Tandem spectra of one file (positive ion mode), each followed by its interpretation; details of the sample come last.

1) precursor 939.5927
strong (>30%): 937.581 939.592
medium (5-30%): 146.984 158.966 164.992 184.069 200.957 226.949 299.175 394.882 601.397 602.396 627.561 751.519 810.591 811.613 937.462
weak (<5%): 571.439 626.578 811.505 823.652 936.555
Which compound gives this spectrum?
Best ion formula, uncertain: C49H89NaO13P+. A better scan would help confirm this. It comes off at 522 s.

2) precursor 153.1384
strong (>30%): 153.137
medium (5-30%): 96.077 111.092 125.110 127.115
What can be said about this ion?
Ion formula C9H17N2+; adduct and structure open. A better scan would help confirm this. It comes off at 519 s.

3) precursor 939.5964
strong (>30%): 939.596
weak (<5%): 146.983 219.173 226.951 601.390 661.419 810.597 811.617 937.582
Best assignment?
Best ion formula, uncertain: C49H89NaO13P+. A better scan would help confirm this. It comes off at 520 s.

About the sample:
Source given for the study: animalia
MS platform: maXis
Preparation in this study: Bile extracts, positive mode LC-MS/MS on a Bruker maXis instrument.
Method: positive mode LC-MS/MS, maXis
Material: bile
Title: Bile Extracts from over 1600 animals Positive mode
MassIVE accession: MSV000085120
